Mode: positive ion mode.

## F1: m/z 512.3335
104.107=0.765[C5H14NO+]  125.000=0.022  133.086=0.022
184.073=1.000[C5H15NO4P+]  258.110=0.046[C8H21NO6P+]  329.268=0.024
494.324=0.121[C24H49NO7P+ (H2O lost)]  512.333=0.507[C24H51NO8P+ precursor]
ID: A weak lead: LPC 16:0;O, C24H50NO8P, [M+H]+. Confidence 0.97. RT = 403 s

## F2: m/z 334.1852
91.883=0.188  97.064=1.000[C6H9O+]  99.044=0.779[C5H7O2+]
101.059=0.547[C5H9O2+]  109.065=0.305[C7H9O+]  111.080=0.430[C7H11O+]
113.059=0.674[C6H9O2+]  115.075=0.441[C6H11O2+]  119.085=0.941[C9H11+]
120.088=0.451  121.102=0.190  123.080=0.653[C8H11O+]
131.070=0.550[C6H11O3+]  169.086=0.418[C9H13O3+]  173.117=0.211[C9H17O3+]
205.196=0.216  215.127=0.842[C11H19O4+]  316.226=0.287
329.220=0.171
ID: Likely formula C15H24O7 ([M+NH4]+, ion C15H28NO7+). This scan alone may not settle the call. Confidence 0.73. RT = 410 s

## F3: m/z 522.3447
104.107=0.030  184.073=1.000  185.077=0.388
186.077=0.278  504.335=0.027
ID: Best ion formula, uncertain: C26H51NO7P+. The selected precursor is its M+2 isotope peak. Confidence 0.57. RT = 401 s

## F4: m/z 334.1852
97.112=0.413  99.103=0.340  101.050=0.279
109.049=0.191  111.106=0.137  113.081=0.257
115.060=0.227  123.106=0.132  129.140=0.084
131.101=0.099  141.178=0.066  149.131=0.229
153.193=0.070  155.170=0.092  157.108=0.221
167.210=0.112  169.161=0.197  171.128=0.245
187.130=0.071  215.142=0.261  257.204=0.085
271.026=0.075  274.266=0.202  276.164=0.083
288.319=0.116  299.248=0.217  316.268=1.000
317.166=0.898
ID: Composition C15H28NO7+; not identified further. This scan alone may not settle the call. RT = 410 s

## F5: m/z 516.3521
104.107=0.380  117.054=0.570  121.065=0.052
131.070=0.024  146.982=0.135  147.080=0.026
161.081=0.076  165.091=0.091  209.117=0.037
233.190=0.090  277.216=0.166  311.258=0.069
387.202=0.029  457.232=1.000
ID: Composition C27H50NO8+; not identified further. Much of the strong signal is not assigned to this ion. RT = 388 s

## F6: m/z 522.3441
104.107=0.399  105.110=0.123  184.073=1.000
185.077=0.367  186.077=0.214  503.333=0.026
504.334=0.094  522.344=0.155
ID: Best ion formula, uncertain: C26H51NO7P+. The selected precursor is its M+2 isotope peak. Confidence 0.56. RT = 412 s

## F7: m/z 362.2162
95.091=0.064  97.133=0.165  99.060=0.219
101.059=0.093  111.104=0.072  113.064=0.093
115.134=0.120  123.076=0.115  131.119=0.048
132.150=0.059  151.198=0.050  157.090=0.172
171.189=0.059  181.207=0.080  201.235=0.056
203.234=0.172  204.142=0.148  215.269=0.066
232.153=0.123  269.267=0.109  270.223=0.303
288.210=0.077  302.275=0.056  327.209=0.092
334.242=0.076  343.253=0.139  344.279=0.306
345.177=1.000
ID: Composition C17H32NO7+; not identified further. This scan alone may not settle the call. RT = 404 s

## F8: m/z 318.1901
95.085=0.062[C7H11+]  97.064=0.537[C6H9O+]  99.044=1.000[C5H7O2+]
101.059=0.111[C5H9O2+]  109.064=0.052[C7H9O+]  109.101=0.025
111.044=0.039  111.080=0.045[C7H11O+]  113.059=0.118[C6H9O2+]
115.075=0.305[C6H11O2+]  121.101=0.028  123.080=0.084[C8H11O+]
123.117=0.034  125.060=0.068[C7H9O2+]  127.075=0.055[C7H11O2+]
137.096=0.051[C9H13O+]  139.074=0.031  141.091=0.063[C8H13O2+]
142.098=0.027  143.070=0.039  145.049=0.064[C6H9O4+]
153.092=0.021  157.086=0.425[C8H13O3+]  167.107=0.023
169.085=0.052[C9H13O3+]  187.063=0.021  203.092=0.036
307.258=0.022
ID: Likely formula C15H24O6 ([M+NH4]+, ion C15H28NO6+). Confidence 0.87. RT = 388 s.
Ranked candidates for C15H24O6 [M+NH4]+: 0.11 CC=COC1C(C2COC(C)(C)O2)OC2OC(C)(C)OC21; 0.89 other

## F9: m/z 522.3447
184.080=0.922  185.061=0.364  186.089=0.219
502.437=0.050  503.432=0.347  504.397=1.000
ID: Best ion formula, uncertain: C26H51NO7P+. The selected precursor is its M+2 isotope peak. RT = 401 s

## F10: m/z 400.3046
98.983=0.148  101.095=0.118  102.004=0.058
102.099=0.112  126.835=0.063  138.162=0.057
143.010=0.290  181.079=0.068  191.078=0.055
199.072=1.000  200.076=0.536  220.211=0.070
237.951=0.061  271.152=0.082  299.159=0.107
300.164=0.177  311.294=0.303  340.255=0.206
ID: Best ion formula, uncertain: C22H42NO5+. This scan alone may not settle the call. RT = 378 s

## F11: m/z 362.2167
95.085=0.201[C7H11+]  97.064=0.773[C6H9O+]  99.044=1.000[C5H7O2+]
101.059=0.329[C5H9O2+]  107.085=0.134[C8H11+]  109.101=0.156[C8H13+]
111.081=0.167[C7H11O+]  113.059=0.480[C6H9O2+]  115.075=0.323[C6H11O2+]
123.080=0.164[C8H11O+]  128.031=0.067  131.070=0.111[C6H11O3+]
132.138=0.115  137.096=0.130[C9H13O+]  141.091=0.157[C8H13O2+]
144.958=0.086  149.134=0.081  153.862=0.079
157.085=0.210[C8H13O3+]  237.092=0.067  238.179=0.087[C14H24NO2+]
264.267=0.177  302.372=0.073  333.257=0.087
344.170=0.079  344.270=0.106
ID: Likely formula C17H28O7 ([M+NH4]+, ion C17H32NO7+). Confidence 0.79. RT = 394 s

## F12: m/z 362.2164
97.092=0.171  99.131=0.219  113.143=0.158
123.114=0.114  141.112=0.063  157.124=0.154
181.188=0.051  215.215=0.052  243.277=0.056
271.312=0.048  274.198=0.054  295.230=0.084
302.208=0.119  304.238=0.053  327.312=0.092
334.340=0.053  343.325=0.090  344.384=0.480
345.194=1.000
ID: Composition C17H32NO7+; not identified further. This scan alone may not settle the call. RT = 384 s

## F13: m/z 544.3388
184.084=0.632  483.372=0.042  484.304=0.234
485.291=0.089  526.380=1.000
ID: Best ion formula, uncertain: C28H51NO7P+. This scan alone may not settle the call. Much of the strong signal is not assigned to this ion. RT = 401 s

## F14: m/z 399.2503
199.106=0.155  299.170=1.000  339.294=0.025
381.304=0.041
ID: Composition C18H40O7P+; not identified further. This scan alone may not settle the call. Much of the strong signal is not assigned to this ion. RT = 385 s

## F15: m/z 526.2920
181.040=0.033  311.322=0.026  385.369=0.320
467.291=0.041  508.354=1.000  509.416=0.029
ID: Best ion formula, uncertain: C30H36N7O2+. This scan alone may not settle the call. RT = 406 s

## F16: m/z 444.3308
97.064=0.044[C6H9O+]  97.133=0.034  99.044=0.057[C5H7O2+]
101.060=0.040  113.060=0.035  114.851=0.035
121.065=0.369[C8H9O+]  121.101=0.043[C9H13+]  123.080=0.052[C8H11O+]
127.074=0.036  129.014=0.034  133.086=0.586
147.080=0.059[C10H11O+]  165.091=0.528[C10H13O2+]  169.086=0.064[C9H13O3+]
177.111=0.081  185.107=0.035  209.117=0.284[C12H17O3+]
216.910=0.036  227.127=0.076[C12H19O4+]  233.189=0.184[C16H25O+]
271.153=0.075[C14H23O5+]  277.215=0.265  315.179=1.000[C16H27O6+]
325.275=0.078  351.802=0.039  395.456=0.038
427.304=0.147[C24H43O6+ (NH3 lost)]
ID: Tentatively CC(C)(C)CC(C)(C)c1ccc(OCCOCCOCCOCCOCCO)cc1 (C24H42O6, [M+NH4]+). Likely class: Benzene and substituted derivatives. Confidence 0.70. RT = 382 s.
Ranked candidates for C24H42O6 [M+NH4]+: 0.70 CC(C)(C)CC(C)(C)c1ccc(OCCOCCOCCOCCOCCO)cc1; 0.04 CCCCCC(C)(C)c1ccc(OCCOCCOCCOCCOCCO)cc1; 0.26 other

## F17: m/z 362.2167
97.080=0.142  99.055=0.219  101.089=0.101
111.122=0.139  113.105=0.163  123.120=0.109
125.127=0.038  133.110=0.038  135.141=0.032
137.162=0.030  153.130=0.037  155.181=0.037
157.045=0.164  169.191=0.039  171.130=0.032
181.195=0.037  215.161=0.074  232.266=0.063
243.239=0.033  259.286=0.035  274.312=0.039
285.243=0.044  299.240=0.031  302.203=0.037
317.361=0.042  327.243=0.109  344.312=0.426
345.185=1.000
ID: Composition C17H32NO7+; not identified further. This scan alone may not settle the call. RT = 394 s

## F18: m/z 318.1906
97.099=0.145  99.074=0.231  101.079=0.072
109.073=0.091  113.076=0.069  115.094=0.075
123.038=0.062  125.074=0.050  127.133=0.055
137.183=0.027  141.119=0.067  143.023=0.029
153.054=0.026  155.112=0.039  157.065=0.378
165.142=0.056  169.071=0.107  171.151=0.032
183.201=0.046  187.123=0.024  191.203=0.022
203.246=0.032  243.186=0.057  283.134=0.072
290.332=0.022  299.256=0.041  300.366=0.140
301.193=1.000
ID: Composition C15H28NO6+; not identified further. This scan alone may not settle the call. Much of the strong signal is not assigned to this ion. RT = 377 s

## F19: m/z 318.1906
95.049=0.021  95.085=0.083[C7H11+]  97.064=0.429[C6H9O+]
99.044=1.000[C5H7O2+]  101.059=0.162[C5H9O2+]  109.065=0.067[C7H9O+]
109.101=0.036  111.044=0.038  111.079=0.038
113.059=0.136[C6H9O2+]  115.075=0.363[C6H11O2+]  123.080=0.096[C8H11O+]
125.060=0.080[C7H9O2+]  127.075=0.038  135.117=0.024
137.096=0.045[C9H13O+]  141.091=0.102[C8H13O2+]  142.099=0.032
145.049=0.069[C6H9O4+]  153.090=0.024  157.086=0.386[C8H13O3+]
165.089=0.036  169.087=0.059  173.054=0.024
203.089=0.027  228.773=0.021  300.203=0.033
318.186=0.035
ID: Likely formula C15H24O6 ([M+NH4]+, ion C15H28NO6+). Confidence 0.88. RT = 377 s.
Ranked candidates for C15H24O6 [M+NH4]+: 0.11 CC=COC1C(C2COC(C)(C)O2)OC2OC(C)(C)OC21; 0.89 other

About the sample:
Acquired on: LTQ Velos ETD
Sample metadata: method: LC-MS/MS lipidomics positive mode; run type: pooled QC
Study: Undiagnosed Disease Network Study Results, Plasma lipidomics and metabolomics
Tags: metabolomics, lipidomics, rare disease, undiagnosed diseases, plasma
